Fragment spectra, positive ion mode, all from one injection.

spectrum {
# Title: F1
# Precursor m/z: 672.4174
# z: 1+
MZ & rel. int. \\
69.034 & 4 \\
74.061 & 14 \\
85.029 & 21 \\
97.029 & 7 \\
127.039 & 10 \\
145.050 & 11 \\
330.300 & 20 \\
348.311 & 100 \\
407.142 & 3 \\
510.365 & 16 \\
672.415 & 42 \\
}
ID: Neutral losses: C6H10O5 to 510.365, C12H20O10 to 348.311. Formula candidates: C31H62NO14+ (95% of fragment height). Assuming C31H62NO14+: fragment formulas: 510.365 C25H52NO9+, 348.311 C19H42NO4+, 330.300 C19H40NO3+, 145.050 C6H9O4+, 127.039 C6H7O3+, 97.029 C5H5O2+, 85.029 C4H5O2+. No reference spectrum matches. Retention 4.8 min.

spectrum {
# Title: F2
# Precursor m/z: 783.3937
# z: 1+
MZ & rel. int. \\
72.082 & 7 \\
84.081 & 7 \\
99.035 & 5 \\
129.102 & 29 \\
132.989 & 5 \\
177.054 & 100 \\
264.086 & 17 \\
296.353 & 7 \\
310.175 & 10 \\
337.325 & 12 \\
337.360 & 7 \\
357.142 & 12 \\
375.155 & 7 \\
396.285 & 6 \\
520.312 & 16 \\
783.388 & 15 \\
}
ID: Low-mass fragments fit 129.102 C6H13N2O+, 84.081 C5H10N+, 72.082 C4H10N+. No confident formula. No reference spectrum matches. Retention 4.8 min.

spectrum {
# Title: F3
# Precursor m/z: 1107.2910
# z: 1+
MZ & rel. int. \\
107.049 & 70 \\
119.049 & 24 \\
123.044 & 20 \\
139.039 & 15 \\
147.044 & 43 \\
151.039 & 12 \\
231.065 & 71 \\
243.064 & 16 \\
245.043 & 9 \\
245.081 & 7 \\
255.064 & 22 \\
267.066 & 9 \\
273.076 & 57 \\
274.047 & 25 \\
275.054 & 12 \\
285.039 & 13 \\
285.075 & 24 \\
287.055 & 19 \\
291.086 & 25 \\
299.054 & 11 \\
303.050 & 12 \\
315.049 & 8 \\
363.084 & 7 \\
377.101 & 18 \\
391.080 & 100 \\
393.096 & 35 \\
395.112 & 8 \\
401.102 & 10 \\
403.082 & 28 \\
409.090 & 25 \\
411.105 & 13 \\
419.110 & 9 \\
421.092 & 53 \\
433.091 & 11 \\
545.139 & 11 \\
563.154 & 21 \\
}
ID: Ion C60H51O21+, likely [M+H]+ of C60H50O21; structure open. Likely class: Flavonoids. Retention 3.9 min.
Peaks:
433.091: C24H17O8+
421.092: C23H17O8+
409.090: C22H17O8+
403.082: C23H15O7+
401.102: C24H17O6+
395.112: C22H19O7+
393.096: C22H17O7+
391.080: C22H15O7+
377.101: C22H17O6+
303.050: C15H11O7+
299.054: C16H11O6+
291.086: C15H15O6+
287.055: C15H11O6+
285.075: C16H13O5+
285.039: C15H9O6+
275.054: C14H11O6+
274.047: C14H10O6+•
273.076: C15H13O5+
267.066: C16H11O4+
255.064: C15H11O4+
245.081: C14H13O4+
243.064: C14H11O4+
231.065: C13H11O4+
151.039: C8H7O3+
147.044: C9H7O2+
139.039: C7H7O3+
123.044: C7H7O2+
119.049: C8H7O+
107.049: C7H7O+
Chance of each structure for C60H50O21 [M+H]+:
Oc1ccc(C2Oc3c(c(O)cc(O)c3C3c4c(O)cc(O)c(C5c6c(O)cc(O)c(C7c8c(O)cc(O)cc8OC(c8ccc(O)cc8)C7O)c6OC(c6ccc(O)cc6)C5O)c4OC(c4ccc(O)cc4)C3O)C(O)C2O)cc1: 0.35
not listed: 0.65

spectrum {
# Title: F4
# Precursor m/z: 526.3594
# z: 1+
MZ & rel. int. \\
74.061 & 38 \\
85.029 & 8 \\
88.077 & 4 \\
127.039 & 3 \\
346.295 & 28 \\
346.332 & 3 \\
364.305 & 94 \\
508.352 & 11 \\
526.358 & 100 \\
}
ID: Ion formula probably C26H48N5O6+. This ion alone may not settle the call. Retention 4.6 min.
Peaks:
526.358: C26H48N5O6+ (precursor)
508.352: C26H46N5O5+ (loss of H2O)
364.305: C19H42NO5+ (loss of C7H6N4O)
346.295: C19H40NO4+ (loss of C7H8N4O2)
85.029: C4H5O2+
74.061: C3H8NO+

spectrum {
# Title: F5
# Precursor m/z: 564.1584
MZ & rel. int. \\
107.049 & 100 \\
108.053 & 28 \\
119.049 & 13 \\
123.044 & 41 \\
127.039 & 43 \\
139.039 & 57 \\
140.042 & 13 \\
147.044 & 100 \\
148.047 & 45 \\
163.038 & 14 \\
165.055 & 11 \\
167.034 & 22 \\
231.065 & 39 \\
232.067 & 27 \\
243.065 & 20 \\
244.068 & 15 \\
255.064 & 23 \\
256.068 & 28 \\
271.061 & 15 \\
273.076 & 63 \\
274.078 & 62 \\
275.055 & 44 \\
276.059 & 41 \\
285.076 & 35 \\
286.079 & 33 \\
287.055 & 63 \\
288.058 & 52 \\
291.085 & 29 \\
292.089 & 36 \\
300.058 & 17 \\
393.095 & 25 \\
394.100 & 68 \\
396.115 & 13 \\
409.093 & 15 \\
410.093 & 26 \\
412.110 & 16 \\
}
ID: Low-mass fragments fit 127.039 C6H7O3+, 123.044 C7H7O2+, 107.049 C7H7O+. No confident formula. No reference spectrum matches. Retention 4.1 min.

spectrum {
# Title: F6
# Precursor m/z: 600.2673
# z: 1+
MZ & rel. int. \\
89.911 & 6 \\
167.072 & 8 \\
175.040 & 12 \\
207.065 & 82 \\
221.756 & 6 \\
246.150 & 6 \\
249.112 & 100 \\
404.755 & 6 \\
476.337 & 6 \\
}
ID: Tentatively Lyoniresinol 9'-glucoside, COc1cc(C2c3c(cc(OC)c(O)c3OC)CC(CO)C2COC2OC(CO)C(O)C(O)C2O)cc(OC)c1O or a related isomer (C28H38O13, [M+NH4]+). Likely class: Lignan glycosides. Retention 4.5 min.
Peaks:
249.112: C14H17O4+
246.150: C15H20NO2+
207.065: C11H11O4+
175.040: C10H7O3+
Chance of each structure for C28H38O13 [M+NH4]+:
Lyoniresinol 9'-glucoside, COc1cc(C2c3c(cc(OC)c(O)c3OC)CC(CO)C2COC2OC(CO)C(O)C(O)C2O)cc(OC)c1O: 0.65
Lyoniresinol 9-glucoside, COc1cc(C2c3c(cc(OC)c(O)c3OC)CC(COC3OC(CO)C(O)C(O)C3O)C2CO)cc(OC)c1O: 0.05
not listed: 0.30

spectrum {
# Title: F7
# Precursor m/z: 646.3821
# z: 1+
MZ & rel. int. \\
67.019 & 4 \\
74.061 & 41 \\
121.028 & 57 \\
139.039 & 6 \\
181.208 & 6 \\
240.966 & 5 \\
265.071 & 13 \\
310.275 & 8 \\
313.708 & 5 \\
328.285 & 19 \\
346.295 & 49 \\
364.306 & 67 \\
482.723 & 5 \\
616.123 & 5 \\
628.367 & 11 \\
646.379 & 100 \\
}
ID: Low-mass fragments fit 139.039 C7H7O3+, 74.061 C3H8NO+. No confident formula. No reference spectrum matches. Retention 4.9 min.

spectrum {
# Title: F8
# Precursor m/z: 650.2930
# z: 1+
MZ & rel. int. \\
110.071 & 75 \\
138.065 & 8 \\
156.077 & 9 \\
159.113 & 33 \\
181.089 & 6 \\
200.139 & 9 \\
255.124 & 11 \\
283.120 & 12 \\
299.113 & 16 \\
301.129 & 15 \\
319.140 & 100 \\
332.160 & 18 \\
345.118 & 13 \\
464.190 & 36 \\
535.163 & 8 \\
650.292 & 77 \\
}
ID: Low-mass fragments fit 156.077 C6H10N3O2+, 110.071 C5H8N3+. No confident formula. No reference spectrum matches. Retention 4.0 min.

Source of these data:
Organism: Caryota urens
Instrument: Orbitrap Fusion
Study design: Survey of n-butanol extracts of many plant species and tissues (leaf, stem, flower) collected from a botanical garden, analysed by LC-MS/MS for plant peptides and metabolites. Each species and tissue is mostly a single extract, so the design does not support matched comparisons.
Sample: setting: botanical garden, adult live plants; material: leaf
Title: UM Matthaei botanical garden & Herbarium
